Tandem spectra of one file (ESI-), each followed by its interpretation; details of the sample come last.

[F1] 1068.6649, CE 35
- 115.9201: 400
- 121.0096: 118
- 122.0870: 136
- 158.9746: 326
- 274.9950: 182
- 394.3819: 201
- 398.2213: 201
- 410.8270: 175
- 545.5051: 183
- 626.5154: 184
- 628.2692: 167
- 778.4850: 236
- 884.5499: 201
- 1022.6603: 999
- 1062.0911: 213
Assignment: Precursor loses CH2O2 to 1022.6603. Ion formula probably C53H98NO20-. This scan alone may not settle the call. The spectrum may be mixed. Retention 6.1 min.

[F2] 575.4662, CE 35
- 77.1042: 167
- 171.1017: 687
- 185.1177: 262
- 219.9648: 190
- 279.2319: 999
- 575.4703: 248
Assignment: Ion formula probably C36H63O5-. This ion alone may not settle the call. Retention 6.1 min.

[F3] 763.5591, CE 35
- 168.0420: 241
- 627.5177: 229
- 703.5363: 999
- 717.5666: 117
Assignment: Precursor loses C2H4O2 to 703.5363. Probably SM 34:1;O3, C39H79N2O7P, as [M+HCOO]-. This scan alone may not settle the call. Retention 6.1 min.

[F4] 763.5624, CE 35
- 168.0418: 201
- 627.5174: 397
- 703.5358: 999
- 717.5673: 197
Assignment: Precursor loses C2H4O2 to 703.5358. Probably SM 34:1;O3, C39H79N2O7P, as [M+HCOO]-. This scan alone may not settle the call. Retention 6.0 min.

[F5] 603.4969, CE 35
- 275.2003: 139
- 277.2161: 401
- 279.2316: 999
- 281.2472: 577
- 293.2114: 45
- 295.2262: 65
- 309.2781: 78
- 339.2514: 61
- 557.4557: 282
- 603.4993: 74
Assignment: Precursor loses C2H6O to 557.4557. Tentative formulas, best first: C38H67O5- (78% of fragment height). If right, neutral C38H68O5, [M-H]-. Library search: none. Retention 6.0 min.

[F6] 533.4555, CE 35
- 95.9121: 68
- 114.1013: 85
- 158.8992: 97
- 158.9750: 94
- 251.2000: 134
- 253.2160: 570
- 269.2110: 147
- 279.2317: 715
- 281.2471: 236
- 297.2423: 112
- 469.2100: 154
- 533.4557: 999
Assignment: Likely formula C34H62O4 ([M-H]-, ion C34H61O4-). Retention 6.0 min.
Candidates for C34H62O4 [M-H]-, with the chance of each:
CCCCCCC=CCCCCCCCC(=O)OC(CC=CCCCCCCCC(=O)O)CCCCCC 0.12
6-[(9Z,12Z)-octadeca-9,12-dienoyl]oxyhexadecanoic acid, CCCCCC=CCC=CCCCCCCCC(=O)OC(CCCCCCCCCC)CCCCC(=O)O 0.06
9-[(9Z,12Z)-octadeca-9,12-dienoyl]oxyhexadecanoic acid, CCCCCC=CCC=CCCCCCCCC(=O)OC(CCCCCCC)CCCCCCCC(=O)O 0.06
12-[(9Z,12Z)-octadeca-9,12-dienoyl]oxyhexadecanoic acid, CCCCCC=CCC=CCCCCCCCC(=O)OC(CCCC)CCCCCCCCCCC(=O)O 0.04
5-[(9Z,12Z)-octadeca-9,12-dienoyl]oxyhexadecanoic acid, CCCCCC=CCC=CCCCCCCCC(=O)OC(CCCCCCCCCCC)CCCC(=O)O 0.04
not listed 0.68

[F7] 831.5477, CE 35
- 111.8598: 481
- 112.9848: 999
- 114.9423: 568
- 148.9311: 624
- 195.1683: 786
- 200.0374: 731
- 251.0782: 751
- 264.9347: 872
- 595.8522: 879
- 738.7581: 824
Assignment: Ion formula probably C41H81N2NaO11P-. This ion alone may not settle the call. Some main peaks are unassigned, so the spectrum may be mixed. The spectrum may be mixed. Retention 6.2 min.

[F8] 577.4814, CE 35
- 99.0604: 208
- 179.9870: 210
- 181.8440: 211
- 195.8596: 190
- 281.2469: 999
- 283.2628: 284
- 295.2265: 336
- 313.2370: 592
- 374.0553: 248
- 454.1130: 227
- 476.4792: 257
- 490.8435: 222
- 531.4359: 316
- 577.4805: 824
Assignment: Precursor loses C2H6O to 531.4359. Ion formula probably C36H65O5-. Retention 5.9 min.

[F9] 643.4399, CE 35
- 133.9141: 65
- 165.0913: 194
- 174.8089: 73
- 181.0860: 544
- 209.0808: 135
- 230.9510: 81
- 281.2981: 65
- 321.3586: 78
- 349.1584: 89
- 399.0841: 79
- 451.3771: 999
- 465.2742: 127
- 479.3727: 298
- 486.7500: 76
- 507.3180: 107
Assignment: Ion formula probably C35H63O10-. Retention 6.0 min.

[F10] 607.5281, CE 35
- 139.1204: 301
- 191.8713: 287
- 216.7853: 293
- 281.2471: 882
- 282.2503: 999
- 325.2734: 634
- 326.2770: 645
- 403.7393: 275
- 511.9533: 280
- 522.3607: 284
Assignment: Ion formula probably C38H71O5-. Some main peaks are unassigned, so the spectrum may be mixed. Retention 6.0 min.

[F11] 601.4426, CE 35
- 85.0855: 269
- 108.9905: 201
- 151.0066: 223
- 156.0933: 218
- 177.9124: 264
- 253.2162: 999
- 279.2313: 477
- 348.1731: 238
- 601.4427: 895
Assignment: Ion formula probably C35H62NaO6-. This ion alone may not settle the call. Retention 6.1 min.

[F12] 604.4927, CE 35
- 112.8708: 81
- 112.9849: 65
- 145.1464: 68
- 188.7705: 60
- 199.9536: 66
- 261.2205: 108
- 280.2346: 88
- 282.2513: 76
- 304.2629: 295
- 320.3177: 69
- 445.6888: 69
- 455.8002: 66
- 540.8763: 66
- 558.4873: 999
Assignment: Precursor loses CH2O2 to 558.4873. Ion formula probably C37H66NO5-. This scan alone may not settle the call. Retention 6.1 min.

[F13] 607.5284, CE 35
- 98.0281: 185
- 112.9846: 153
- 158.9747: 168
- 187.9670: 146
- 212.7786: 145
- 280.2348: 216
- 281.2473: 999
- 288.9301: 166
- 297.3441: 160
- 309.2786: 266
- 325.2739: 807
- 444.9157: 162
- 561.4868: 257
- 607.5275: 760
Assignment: Precursor loses C2H6O to 561.4868. Ion formula probably C38H71O5-. Retention 6.1 min.

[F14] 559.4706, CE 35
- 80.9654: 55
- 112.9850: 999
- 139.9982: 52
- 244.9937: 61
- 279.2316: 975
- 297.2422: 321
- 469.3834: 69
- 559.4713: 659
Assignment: Ion formula C36H63O4-; adduct and structure open. This scan alone may not settle the call. Retention 6.1 min.

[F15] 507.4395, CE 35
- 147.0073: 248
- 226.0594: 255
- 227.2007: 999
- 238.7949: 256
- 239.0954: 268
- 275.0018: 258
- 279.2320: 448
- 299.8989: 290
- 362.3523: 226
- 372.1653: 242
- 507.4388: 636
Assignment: Ion formula C32H59O4-; adduct and structure open. This scan alone may not settle the call. Retention 6.0 min.

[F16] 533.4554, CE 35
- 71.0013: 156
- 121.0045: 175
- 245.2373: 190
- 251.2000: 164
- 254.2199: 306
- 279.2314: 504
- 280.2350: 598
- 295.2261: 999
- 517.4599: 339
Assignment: Likely FAHFA 18:2/16:0, CCCCCC=CCC=CCCCCCCCC(=O)OC(CCCCCCCC)CCCCCCC(=O)O or a close isomer (C34H62O4, [M-H]-). Retention 5.9 min.

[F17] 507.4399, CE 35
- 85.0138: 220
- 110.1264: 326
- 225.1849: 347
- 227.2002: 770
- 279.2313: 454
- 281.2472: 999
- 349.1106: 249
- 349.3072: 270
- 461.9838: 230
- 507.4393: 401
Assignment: Ion formula probably C32H59O4-. Retention 6.1 min.
Candidates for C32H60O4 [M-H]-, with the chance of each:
4-[(Z)-octadec-9-enoyl]oxytetradecanoic acid, CCCCCCCCC=CCCCCCCCC(=O)OC(CCCCCCCCCC)CCC(=O)O 0.16
8-[(Z)-octadec-9-enoyl]oxytetradecanoic acid, CCCCCCCCC=CCCCCCCCC(=O)OC(CCCCCC)CCCCCCC(=O)O 0.09
7-[(Z)-octadec-9-enoyl]oxytetradecanoic acid, CCCCCCCCC=CCCCCCCCC(=O)OC(CCCCCCC)CCCCCC(=O)O 0.07
9-[(Z)-octadec-9-enoyl]oxytetradecanoic acid, CCCCCCCCC=CCCCCCCCC(=O)OC(CCCCC)CCCCCCCC(=O)O 0.07
5-[(Z)-octadec-9-enoyl]oxytetradecanoic acid, CCCCCCCCC=CCCCCCCCC(=O)OC(CCCCCCCCC)CCCC(=O)O 0.07
not listed 0.54

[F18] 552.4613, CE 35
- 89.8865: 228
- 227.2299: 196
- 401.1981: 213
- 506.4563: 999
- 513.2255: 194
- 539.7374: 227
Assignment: Precursor loses CH2O2 to 506.4563. Ion formula probably C33H62NO5-. Some main peaks are unassigned, so the spectrum may be mixed. Retention 5.9 min.

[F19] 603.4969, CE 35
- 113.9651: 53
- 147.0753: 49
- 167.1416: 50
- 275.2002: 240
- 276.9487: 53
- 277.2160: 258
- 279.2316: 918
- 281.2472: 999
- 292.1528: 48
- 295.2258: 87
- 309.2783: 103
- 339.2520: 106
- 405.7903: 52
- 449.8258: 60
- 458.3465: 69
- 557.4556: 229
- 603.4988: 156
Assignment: Precursor loses C2H6O to 557.4556. Likely formula C36H70O5 ([M+Na-2H]-, ion C36H68NaO5-). This ion alone may not settle the call. Retention 6.0 min.

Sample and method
Sample origin: Homo sapiens
Acquired on: Obitrap ID-X Tribrid
Study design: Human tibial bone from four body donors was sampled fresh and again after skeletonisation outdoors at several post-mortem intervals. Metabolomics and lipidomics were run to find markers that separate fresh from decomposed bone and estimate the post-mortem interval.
Time: 872 days post-mortem
Clinical group: deceased body donor
Decomposition stage: Skeletonised
Material: tibial bone
Method: HILIC, negative ESI, metabolomics
Study: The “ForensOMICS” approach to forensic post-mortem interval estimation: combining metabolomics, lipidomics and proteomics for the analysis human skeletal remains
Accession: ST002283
